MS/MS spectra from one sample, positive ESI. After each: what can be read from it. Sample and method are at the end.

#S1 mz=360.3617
58.065 (56, C3H8N+), 66.883 (26), 91.054 (100, C7H7+), 131.043 (30), 235.868 (33), 360.364 (75, C25H46N+ (precursor))
Best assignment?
[M]+ of C25H46N; probably Cetalkonium, CCCCCCCCCCCCCCCC[N+](C)(C)Cc1ccccc1 or a near isomer. Retention time: 1.5 min. Collision energy 50.
Structure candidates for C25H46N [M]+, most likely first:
  Cetalkonium, CCCCCCCCCCCCCCCC[N+](C)(C)Cc1ccccc1 49%
  other 51%

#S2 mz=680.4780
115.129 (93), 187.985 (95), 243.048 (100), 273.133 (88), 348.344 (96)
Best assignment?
Best ion formula, uncertain: C42H67NO4P+. This ion alone may not settle the call. Some main peaks are unassigned, so the spectrum may be mixed. Retention time: 1.5 min. Collision energy 50.

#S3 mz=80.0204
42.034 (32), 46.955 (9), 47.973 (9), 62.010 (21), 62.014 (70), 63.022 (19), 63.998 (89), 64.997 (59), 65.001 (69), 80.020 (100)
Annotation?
Formula: undetermined. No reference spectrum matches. The spectrum may be mixed. Retention time: 1.5 min. Collision energy 50.

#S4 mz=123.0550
43.999 (2), 60.041 (2), 76.094 (2), 78.033 (4, C5H4N+), 80.049 (19, C5H6N+), 96.044 (5, C5H6NO+), 123.055 (100, C6H7N2O+ (precursor))
Annotation?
[M+H]+ of C6H6N2O; probably Nicotinamide, NC(=O)c1cccnc1 or a near isomer. Retention time: 1.5 min. Collision energy 50.
Structure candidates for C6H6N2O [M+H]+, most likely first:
  Nicotinamide, NC(=O)c1cccnc1 44%
  other 56%

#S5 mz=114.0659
44.049 (92, C2H6N+), 68.049 (10), 86.071 (10, C3H8N3+), 114.066 (100, C4H8N3O+ (precursor))
What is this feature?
Likely Creatinine, CN1CC(=O)NC1=N (C4H7N3O, [M+H]+). Class: Carboxylic acids and derivatives. Retention time: 1.5 min. Collision energy 50.
Structure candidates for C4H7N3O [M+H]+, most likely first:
  Creatinine, CN1CC(=O)NC1=N 84%
  other 16%

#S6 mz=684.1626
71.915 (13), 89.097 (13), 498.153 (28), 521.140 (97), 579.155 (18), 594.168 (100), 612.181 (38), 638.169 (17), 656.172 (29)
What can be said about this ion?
Tentative formulas, best first: C40H28N3NaO5P+ (86% of fragment height). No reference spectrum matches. Retention time: 1.6 min. Collision energy 50.

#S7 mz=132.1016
44.049 (12, C2H6N+), 69.070 (13, C5H9+), 86.060 (6, C4H8NO+), 86.096 (100, C5H12N+), 118.943 (5), 132.102 (7, C6H14NO2+ (precursor))
Best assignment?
[M+H]+ of C6H13NO2; probably Leucine, CC(C)CC(N)C(=O)O or a near isomer. Retention time: 1.6 min. Collision energy 50.
Structure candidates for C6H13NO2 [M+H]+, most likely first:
  Leucine, CC(C)CC(N)C(=O)O 82%
  other 18%

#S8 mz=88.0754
52.038 (19), 70.065 (61, C4H8N+), 88.076 (100, C4H10NO+ (precursor))
Identity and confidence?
Likely formula C4H9NO ([M+H]+, ion C4H10NO+). This scan alone may not settle the call. Retention time: 1.6 min. Collision energy 50.
Structure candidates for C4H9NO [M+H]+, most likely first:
  2-(1-Aziridinyl)ethanol, OCCN1CC1 29%
  other 71%

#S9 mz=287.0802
85.029 (78, C4H5O2+), 97.005 (53, CH6O3P+), 177.048 (28), 177.068 (100, C7H14O3P+), 180.081 (58), 263.055 (27)
Best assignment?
Tentatively CCC1(COP(C)(=O)OC)COP(C)(=O)OC1 (C9H20O6P2, [M+H]+). This scan alone may not settle the call. Retention time: 1.6 min. Collision energy 50.
Structure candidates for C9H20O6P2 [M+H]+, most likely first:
  CCC1(COP(C)(=O)OC)COP(C)(=O)OC1 66%
  other 34%

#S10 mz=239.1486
65.030 (10), 89.060 (100, C4H9O2+), 133.085 (14, C6H13O3+), 232.893 (10)
Best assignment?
Tentatively pentaethylene glycol, OCCOCCOCCOCCOCCO (C10H22O6, [M+H]+). Retention time: 1.6 min. Collision energy 50.
Structure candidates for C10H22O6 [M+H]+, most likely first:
  pentaethylene glycol, OCCOCCOCCOCCOCCO 63%
  other 37%

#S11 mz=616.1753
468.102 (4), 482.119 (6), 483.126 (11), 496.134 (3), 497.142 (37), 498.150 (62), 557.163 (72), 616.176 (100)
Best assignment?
Tentative formulas, best first: C24H36NNaO14P+ (100% of fragment height). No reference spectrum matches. Retention time: 1.6 min. Collision energy 50.

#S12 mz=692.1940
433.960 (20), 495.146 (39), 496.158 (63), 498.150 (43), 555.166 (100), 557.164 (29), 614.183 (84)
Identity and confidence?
Tentative formulas, best first: C30H39KNO15+ (100% of fragment height); C28H39NO17P+ (100% of fragment height). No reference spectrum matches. Retention time: 1.6 min. Collision energy 50.

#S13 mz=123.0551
50.964 (2), 76.094 (4), 80.049 (20, C5H6N+), 96.044 (4, C5H6NO+), 106.028 (3, C6H4NO+), 123.055 (100, C6H7N2O+ (precursor))
What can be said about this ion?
Likely Nicotinamide, NC(=O)c1cccnc1 (C6H6N2O, [M+H]+). Retention time: 1.6 min. Collision energy 50.
Structure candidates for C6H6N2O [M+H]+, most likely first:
  Nicotinamide, NC(=O)c1cccnc1 90%
  other 10%

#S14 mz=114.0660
44.049 (84, C2H6N+), 50.924 (5), 72.080 (5), 114.066 (100, C4H8N3O+ (precursor))
What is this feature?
Likely formula C4H7N3O ([M+H]+, ion C4H8N3O+). Retention time: 1.6 min. Collision energy 50.
Structure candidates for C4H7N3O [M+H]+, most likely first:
  Creatinine, CN1CC(=O)NC1=N 37%
  other 63%

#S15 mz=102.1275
41.059 (9), 46.914 (7), 74.096 (22, C4H12N+), 102.128 (100, C6H16N+ (precursor))
Annotation?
Likely formula C6H15N ([M+H]+, ion C6H16N+). Class: Organonitrogen compounds. Retention time: 1.6 min. Collision energy 50.
Structure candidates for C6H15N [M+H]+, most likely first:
  Triethylamine, CCN(CC)CC 50%
  hexylamine, CCCCCCN 10%
  other 40%

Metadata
Sample origin: Homo sapiens (uninfected)
Mass spectrometer: Thermo Orbitrap Exploris 240
Sample: dose: 41 µM; time: 8 h; material: red blood cells; health: uninfected; chromatography: HILIC; Atlantis Premier BEH Z-HILIC (100 x 2.1mm, 1.7um)
Study: A Metabolite-Based Resistance Mechanism Against Malaria
Repository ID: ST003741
